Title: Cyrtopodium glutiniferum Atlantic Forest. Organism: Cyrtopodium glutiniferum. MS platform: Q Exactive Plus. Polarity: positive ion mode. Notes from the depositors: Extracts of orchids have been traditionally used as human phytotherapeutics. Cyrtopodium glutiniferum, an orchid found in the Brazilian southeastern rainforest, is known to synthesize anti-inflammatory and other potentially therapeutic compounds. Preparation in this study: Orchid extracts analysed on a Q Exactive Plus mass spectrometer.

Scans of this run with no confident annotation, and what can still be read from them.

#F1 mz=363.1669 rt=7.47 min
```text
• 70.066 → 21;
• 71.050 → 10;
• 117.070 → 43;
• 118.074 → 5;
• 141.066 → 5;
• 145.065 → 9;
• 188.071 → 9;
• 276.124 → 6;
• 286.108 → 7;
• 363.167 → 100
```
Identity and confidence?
Likely formula C17H22N4O5 ([M+H]+, ion C17H23N4O5+). (p = 0.79).
Peaks: m/z 70.066 C4H8N+ | m/z 71.050 C4H7O+ | m/z 117.070 C9H9+ | m/z 141.066 C6H9N2O2+ | m/z 145.065 C10H9O+ | m/z 188.071 C11H10NO2+ | m/z 276.124 C15H18NO4+ (loss of C2H5N3O) | m/z 286.108 C14H14N4O3+• | m/z 363.167 C17H23N4O5+ precursor

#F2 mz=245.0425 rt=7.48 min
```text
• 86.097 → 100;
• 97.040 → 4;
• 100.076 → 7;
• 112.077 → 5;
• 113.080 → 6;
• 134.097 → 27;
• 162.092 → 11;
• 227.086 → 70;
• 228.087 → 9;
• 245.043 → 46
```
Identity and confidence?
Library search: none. No formula scored well. Low-mass fragments fit 112.077 C6H10NO+, 100.076 C5H10NO+.

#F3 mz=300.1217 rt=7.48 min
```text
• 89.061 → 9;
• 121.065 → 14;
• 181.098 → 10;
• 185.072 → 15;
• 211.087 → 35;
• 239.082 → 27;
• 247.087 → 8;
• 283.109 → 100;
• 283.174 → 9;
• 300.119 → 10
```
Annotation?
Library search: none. No formula scored well. Low-mass fragments fit 121.065 C8H9O+, 89.061 C4H9O2+.

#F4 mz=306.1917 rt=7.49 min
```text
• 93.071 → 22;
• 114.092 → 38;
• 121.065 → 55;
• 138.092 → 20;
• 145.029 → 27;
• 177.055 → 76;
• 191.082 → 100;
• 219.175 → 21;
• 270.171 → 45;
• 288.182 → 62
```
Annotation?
Ion formula probably C14H28NO6+. (p = 0.59).
Peaks: m/z 93.071 C7H9+ | m/z 114.092 C6H12NO+ | m/z 121.065 C8H9O+ | m/z 138.092 C8H12NO+ | m/z 145.029 C9H5O2+ | m/z 270.171 C14H24NO4+ (loss of 2 H2O) | m/z 288.182 C14H26NO5+ (loss of H2O)

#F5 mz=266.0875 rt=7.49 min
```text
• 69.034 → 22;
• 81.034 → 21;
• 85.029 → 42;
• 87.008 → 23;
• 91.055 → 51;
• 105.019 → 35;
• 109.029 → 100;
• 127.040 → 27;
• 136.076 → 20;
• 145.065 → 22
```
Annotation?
Likely formula C9H15NO8 ([M+H]+, ion C9H16NO8+). This scan alone may not settle the call. (p = 0.77).
Peaks: m/z 69.034 C4H5O+ | m/z 81.034 C5H5O+ | m/z 85.029 C4H5O2+ | m/z 87.008 C3H3O3+ | m/z 91.055 C7H7+ | m/z 105.019 C3H5O4+ | m/z 109.029 C6H5O2+ | m/z 127.040 C6H7O3+ | m/z 136.076 C8H10NO+

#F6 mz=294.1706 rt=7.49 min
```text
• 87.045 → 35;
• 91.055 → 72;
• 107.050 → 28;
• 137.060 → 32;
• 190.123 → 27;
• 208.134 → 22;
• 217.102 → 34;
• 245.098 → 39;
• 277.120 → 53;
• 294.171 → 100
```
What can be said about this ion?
Ion formula probably C16H24NO4+. (p = 0.83).
Peaks: m/z 87.045 C4H7O2+ | m/z 91.055 C7H7+ | m/z 107.050 C7H7O+ | m/z 137.060 C8H9O2+ | m/z 190.123 C12H16NO+ | m/z 208.134 C12H18NO2+ (loss of C4H6O2) | m/z 294.171 C16H24NO4+ precursor

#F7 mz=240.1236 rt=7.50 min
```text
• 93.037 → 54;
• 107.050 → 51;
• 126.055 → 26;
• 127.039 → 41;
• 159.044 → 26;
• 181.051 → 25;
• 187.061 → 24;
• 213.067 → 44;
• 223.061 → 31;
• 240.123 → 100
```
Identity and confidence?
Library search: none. No formula scored well. Neutral losses: C3H9N to 181.051. Low-mass fragments fit 127.039 C6H7O3+, 126.055 C6H8NO2+, 107.050 C7H7O+.

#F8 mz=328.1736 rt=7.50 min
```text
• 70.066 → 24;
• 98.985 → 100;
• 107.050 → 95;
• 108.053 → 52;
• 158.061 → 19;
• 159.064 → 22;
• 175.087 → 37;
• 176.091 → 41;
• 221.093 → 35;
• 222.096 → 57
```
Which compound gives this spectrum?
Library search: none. No formula scored well. Low-mass fragments fit 107.050 C7H7O+.

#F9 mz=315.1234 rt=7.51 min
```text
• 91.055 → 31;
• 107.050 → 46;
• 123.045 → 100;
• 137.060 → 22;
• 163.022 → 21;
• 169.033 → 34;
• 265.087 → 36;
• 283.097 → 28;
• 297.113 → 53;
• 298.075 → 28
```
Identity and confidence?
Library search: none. No formula scored well. Neutral losses: H2O to 297.113, CH4O to 283.097. Low-mass fragments fit 123.045 C7H7O2+, 107.050 C7H7O+, 91.055 C7H7+. Possible markers: 91.055 (benzyl or tropylium).

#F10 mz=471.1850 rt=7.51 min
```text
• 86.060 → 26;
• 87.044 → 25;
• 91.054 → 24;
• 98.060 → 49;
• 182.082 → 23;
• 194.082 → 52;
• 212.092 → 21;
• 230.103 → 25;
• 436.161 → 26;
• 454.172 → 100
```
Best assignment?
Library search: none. No formula scored well.

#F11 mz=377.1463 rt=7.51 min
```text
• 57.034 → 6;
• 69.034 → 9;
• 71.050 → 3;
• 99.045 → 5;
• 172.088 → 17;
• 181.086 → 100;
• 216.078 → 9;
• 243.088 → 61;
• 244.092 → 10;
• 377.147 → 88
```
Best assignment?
Likely Riboflavin, Cc1cc2nc3c(=O)[nH]c(=O)nc-3n(CC(O)C(O)C(O)CO)c2cc1C (C17H20N4O6, [M+H]+). (p = 0.72).
Peaks: m/z 57.034 C3H5O+ | m/z 69.034 C4H5O+ | m/z 99.045 C5H7O2+ | m/z 172.088 C10H10N3+ | m/z 181.086 C10H13O3+ | m/z 216.078 C11H10N3O2+ | m/z 377.147 C17H21N4O6+ precursor
Candidates for C17H20N4O6 [M+H]+, with the chance of each: 72% Riboflavin, Cc1cc2nc3c(=O)[nH]c(=O)nc-3n(CC(O)C(O)C(O)CO)c2cc1C | 11% Cc1cc2nc3[nH]c(=O)n(CC(O)C(O)C(O)CO)c(=O)c3nc2cc1C | 7% Cc1cc2nc(-c3nnco3)c(=O)n(CC(O)C(O)C(O)CO)c2cc1C | 4% Cc1cccc2c1nc1c(=O)n(C)c(=O)nc-1n2CC(O)C(O)C(O)CO | 6% other

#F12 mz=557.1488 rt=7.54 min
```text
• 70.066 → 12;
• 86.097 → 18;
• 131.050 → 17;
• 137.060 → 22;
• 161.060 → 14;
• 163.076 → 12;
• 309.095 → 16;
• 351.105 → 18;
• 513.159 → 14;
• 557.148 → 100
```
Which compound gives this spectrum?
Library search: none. No formula scored well. Low-mass fragments fit 131.050 C9H7O+, 86.097 C5H12N+, 70.066 C4H8N+. Possible markers: 86.097 (leucine or isoleucine immonium), 70.066 (proline immonium).

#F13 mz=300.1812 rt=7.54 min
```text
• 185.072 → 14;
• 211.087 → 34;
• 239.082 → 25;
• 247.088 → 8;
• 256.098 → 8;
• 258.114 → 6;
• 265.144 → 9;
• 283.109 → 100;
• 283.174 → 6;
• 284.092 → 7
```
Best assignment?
Ion formula probably C15H26NO5+. This ion alone may not settle the call. Some main peaks are unassigned, so the spectrum may be mixed.

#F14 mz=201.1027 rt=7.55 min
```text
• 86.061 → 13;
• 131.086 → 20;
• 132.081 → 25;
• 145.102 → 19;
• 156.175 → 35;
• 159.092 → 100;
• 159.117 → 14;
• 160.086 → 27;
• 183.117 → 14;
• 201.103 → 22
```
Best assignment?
Ion formula probably C12H13N2O+. (p = 0.87).
Peaks: m/z 86.061 C4H8NO+ | m/z 131.086 C10H11+ (loss of C2H2N2O) | m/z 132.081 C9H10N+ (loss of C3H3NO) | m/z 145.102 C11H13+ (loss of CN2O) | m/z 159.092 C10H11N2+ (loss of C2H2O) | m/z 201.103 C12H13N2O+ precursor
Candidates for C12H14N2O2 [M+H-H2O]+, with the chance of each: 30% N-Acetylserotonin, CC(=O)NCCc1c[nH]c2ccc(O)cc12 | 70% other

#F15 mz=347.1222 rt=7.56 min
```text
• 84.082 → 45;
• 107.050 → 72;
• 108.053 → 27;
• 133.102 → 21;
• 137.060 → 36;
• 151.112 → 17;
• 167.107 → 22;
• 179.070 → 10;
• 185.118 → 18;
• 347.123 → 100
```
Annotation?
Ion formula probably C15H20N2NaO6+. This ion alone may not settle the call. (p = 0.82).
Peaks: m/z 84.082 C5H10N+ | m/z 107.050 C7H7O+ | m/z 133.102 C10H13+ | m/z 137.060 C8H9O2+ | m/z 151.112 C10H15O+ | m/z 167.107 C10H15O2+ | m/z 179.070 C10H11O3+ | m/z 185.118 C10H17O3+ | m/z 347.123 C15H20N2NaO6+ precursor

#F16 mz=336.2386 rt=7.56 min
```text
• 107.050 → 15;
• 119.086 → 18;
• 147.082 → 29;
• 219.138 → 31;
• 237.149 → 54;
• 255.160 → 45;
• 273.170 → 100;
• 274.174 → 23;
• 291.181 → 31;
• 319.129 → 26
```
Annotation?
Ion formula probably C16H34NO6+. (p = 0.65).
Peaks: m/z 107.050 C7H7O+ | m/z 119.086 C9H11+ | m/z 147.082 C10H11O+ | m/z 237.149 C14H21O3+ (loss of C2H13NO3) | m/z 255.160 C14H23O4+ (loss of C2H11NO2) | m/z 273.170 C14H25O5+ (loss of C2H9NO) | m/z 291.181 C14H27O6+ (loss of C2H7N)

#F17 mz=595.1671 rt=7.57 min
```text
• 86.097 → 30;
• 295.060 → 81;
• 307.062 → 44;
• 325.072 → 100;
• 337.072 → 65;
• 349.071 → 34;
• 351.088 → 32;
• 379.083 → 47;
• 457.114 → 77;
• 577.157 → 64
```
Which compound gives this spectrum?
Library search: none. No formula scored well. Neutral losses: H2O to 577.157. Low-mass fragments fit 86.097 C5H12N+. Possible markers: 86.097 (leucine or isoleucine immonium).

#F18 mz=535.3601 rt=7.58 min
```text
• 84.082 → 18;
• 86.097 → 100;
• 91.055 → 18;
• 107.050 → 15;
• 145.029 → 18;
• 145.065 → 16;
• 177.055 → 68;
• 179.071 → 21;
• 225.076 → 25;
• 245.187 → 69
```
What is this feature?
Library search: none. No formula scored well. Low-mass fragments fit 107.050 C7H7O+, 91.055 C7H7+, 86.097 C5H12N+, 84.082 C5H10N+. Possible markers: 91.055 (benzyl or tropylium), 86.097 (leucine or isoleucine immonium), 84.082 (lysine or pipecolate immonium).

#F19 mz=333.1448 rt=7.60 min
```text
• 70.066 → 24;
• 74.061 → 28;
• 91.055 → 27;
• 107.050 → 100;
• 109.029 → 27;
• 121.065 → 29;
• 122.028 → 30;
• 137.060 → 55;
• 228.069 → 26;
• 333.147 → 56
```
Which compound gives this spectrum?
Ion formula probably C17H21N2O5+. This scan alone may not settle the call. (p = 0.74).
Peaks: m/z 70.066 C4H8N+ | m/z 74.061 C3H8NO+ | m/z 91.055 C7H7+ | m/z 107.050 C7H7O+ | m/z 109.029 C6H5O2+ | m/z 121.065 C8H9O+ | m/z 137.060 C8H9O2+ | m/z 333.147 C17H21N2O5+ precursor

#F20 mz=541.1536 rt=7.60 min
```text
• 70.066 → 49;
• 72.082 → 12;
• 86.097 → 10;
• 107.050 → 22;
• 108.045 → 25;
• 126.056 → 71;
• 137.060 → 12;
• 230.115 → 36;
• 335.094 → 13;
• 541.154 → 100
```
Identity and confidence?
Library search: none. No formula scored well. Low-mass fragments fit 137.060 C8H9O2+, 126.056 C6H8NO2+, 108.045 C6H6NO+, 107.050 C7H7O+, 86.097 C5H12N+.

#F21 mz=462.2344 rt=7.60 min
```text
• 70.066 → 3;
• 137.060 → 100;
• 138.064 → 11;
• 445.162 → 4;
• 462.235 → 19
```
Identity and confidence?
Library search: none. Candidate ion formulas, none certain: C21H36NO10+ (69% of fragment height). Top candidate: [M+NH4]+ of C21H32O10.

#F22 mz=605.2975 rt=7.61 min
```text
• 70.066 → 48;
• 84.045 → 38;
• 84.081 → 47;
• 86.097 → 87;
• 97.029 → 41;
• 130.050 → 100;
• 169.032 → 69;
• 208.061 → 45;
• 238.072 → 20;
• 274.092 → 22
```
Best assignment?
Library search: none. No formula scored well. Low-mass fragments fit 130.050 C5H8NO3+, 97.029 C5H5O2+, 86.097 C5H12N+, 84.081 C5H10N+, 84.045 C4H6NO+, 70.066 C4H8N+. Possible markers: 86.097 (leucine or isoleucine immonium), 84.081 (lysine or pipecolate immonium), 84.045 (glutamate or glutamine fragment).

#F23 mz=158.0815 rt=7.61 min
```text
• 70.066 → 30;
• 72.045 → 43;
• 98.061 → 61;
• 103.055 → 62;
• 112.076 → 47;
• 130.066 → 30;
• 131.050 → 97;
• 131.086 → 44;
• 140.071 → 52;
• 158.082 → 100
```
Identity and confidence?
Likely formula C7H11NO3 ([M+H]+, ion C7H12NO3+). (p = 0.73).
Peaks: m/z 70.066 C4H8N+ (loss of C3H4O3) | m/z 72.045 C3H6NO+ (loss of C4H6O2) | m/z 98.061 C5H8NO+ (loss of C2H4O2) | m/z 112.076 C6H10NO+ (loss of CH2O2) | m/z 140.071 C7H10NO2+ (loss of H2O) | m/z 158.082 C7H12NO3+ precursor

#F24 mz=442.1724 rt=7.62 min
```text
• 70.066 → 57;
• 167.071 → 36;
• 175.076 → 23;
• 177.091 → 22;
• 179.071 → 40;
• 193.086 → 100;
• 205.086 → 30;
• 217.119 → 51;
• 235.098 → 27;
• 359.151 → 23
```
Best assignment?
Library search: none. No formula scored well.

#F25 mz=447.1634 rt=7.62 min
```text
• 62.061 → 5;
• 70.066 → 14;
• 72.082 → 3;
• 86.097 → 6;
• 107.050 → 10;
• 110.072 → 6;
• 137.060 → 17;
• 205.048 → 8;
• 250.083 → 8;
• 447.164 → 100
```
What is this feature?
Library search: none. No formula scored well. Low-mass fragments fit 110.072 C5H8N3+, 107.050 C7H7O+, 86.097 C5H12N+, 72.082 C4H10N+, 62.061 C2H8NO+. Possible markers: 110.072 (histidine immonium), 86.097 (leucine or isoleucine immonium).

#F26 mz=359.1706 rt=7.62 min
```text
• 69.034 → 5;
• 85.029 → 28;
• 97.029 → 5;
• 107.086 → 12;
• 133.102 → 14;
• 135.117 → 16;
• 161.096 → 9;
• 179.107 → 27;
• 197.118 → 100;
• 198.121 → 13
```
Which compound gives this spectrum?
Tentatively CC1(C)CC(OC2OC(CO)C(O)C(O)C2O)CC2(C)OC(=O)C=C12 or a related isomer (C17H26O8, [M+H]+). (p = 0.61).
Peaks: m/z 69.034 C4H5O+ | m/z 85.029 C4H5O2+ | m/z 97.029 C5H5O2+ | m/z 107.086 C8H11+ | m/z 133.102 C10H13+ | m/z 135.117 C10H15+ | m/z 161.096 C11H13O+ | m/z 179.107 C11H15O2+ | m/z 197.118 C11H17O3+
Candidates for C17H26O8 [M+H]+, with the chance of each: 61% CC1(C)CC(OC2OC(CO)C(O)C(O)C2O)CC2(C)OC(=O)C=C12 | 39% other

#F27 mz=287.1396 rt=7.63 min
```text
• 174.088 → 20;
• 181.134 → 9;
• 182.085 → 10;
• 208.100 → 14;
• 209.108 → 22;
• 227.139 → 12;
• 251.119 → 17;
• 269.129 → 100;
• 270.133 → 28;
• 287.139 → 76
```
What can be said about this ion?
Ion formula probably C16H19N2O3+. (p = 0.69).
Peaks: m/z 182.085 C12H10N2+• | m/z 208.100 C14H12N2+• | m/z 209.108 C14H13N2+ (loss of C2H6O3) | m/z 251.119 C16H15N2O+ (loss of 2 H2O) | m/z 269.129 C16H17N2O2+ (loss of H2O) | m/z 287.139 C16H19N2O3+ precursor
Candidates for C16H18N2O3 [M+H]+, with the chance of each: 12% OCC(O)C(O)CCc1nccc2c1[nH]c1ccccc12 (in silico) | 5% Epiisopiloturine, Cn1cnc(CC2COC(=O)C2C(O)c2ccccc2)c1 | 4% Pilosine, Cn1cncc1CC1COC(=O)C1C(O)c1ccccc1 | 79% other

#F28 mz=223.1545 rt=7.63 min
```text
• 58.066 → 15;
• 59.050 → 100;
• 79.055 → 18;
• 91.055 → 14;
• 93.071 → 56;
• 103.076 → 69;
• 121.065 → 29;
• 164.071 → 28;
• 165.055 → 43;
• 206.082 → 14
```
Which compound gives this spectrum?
Tentatively Tetraglyme, COCCOCCOCCOCCOC or a related isomer (C10H22O5, [M+H]+). Class: Organooxygen compounds. (p = 0.62).
Peaks: m/z 59.050 C3H7O+ | m/z 79.055 C6H7+ | m/z 91.055 C7H7+ | m/z 93.071 C7H9+ | m/z 103.076 C5H11O2+ | m/z 121.065 C8H9O+
Candidates for C10H22O5 [M+H]+, with the chance of each: 24% Tetraglyme, COCCOCCOCCOCCOC | 76% other

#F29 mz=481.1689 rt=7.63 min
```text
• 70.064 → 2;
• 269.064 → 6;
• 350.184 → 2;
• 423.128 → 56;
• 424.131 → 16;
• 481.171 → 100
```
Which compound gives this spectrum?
Ion formula probably C21H30NaO11+. (p = 0.82).
Peaks: m/z 269.064 C10H14NaO7+ | m/z 423.128 C18H24NaO10+ (loss of C3H6O) | m/z 481.171 C21H30NaO11+ precursor

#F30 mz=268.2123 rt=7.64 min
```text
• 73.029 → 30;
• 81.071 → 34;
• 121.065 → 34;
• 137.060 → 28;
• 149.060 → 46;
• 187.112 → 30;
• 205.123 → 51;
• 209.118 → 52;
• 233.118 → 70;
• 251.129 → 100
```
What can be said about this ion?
Ion formula probably C12H30NO5+. The call may need more than this one scan.

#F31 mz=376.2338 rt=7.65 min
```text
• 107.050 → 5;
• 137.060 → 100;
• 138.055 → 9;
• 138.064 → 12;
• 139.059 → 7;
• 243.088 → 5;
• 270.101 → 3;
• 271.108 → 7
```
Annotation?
Ion formula probably C18H34NO7+. (p = 0.51).
Peaks: m/z 107.050 C7H7O+ | m/z 137.060 C8H9O2+ | m/z 138.055 C7H8NO2+

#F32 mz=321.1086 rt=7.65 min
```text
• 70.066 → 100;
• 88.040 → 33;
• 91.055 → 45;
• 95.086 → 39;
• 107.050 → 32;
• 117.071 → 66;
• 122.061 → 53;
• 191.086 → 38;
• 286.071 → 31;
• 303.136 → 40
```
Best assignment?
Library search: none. No formula scored well. Neutral losses: H2O + NH3 to 286.071. Low-mass fragments fit 122.061 C7H8NO+, 117.071 C9H9+, 107.050 C7H7O+, 95.086 C7H11+, 91.055 C7H7+, 88.040 C3H6NO2+. Possible markers: 91.055 (benzyl or tropylium).

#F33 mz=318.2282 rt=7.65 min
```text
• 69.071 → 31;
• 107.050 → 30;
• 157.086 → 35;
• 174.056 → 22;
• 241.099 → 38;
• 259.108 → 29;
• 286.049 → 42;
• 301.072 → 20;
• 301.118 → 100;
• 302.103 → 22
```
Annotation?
Ion formula probably C16H32NO5+. The call may need more than this one scan. Some main peaks are unassigned, so the spectrum may be mixed.

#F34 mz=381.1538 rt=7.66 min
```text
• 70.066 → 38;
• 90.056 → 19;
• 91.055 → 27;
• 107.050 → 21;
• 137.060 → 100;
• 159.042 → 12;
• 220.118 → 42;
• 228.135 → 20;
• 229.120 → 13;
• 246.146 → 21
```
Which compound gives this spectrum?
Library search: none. No formula scored well. Low-mass fragments fit 107.050 C7H7O+, 91.055 C7H7+, 90.056 C3H8NO2+. Possible markers: 91.055 (benzyl or tropylium).
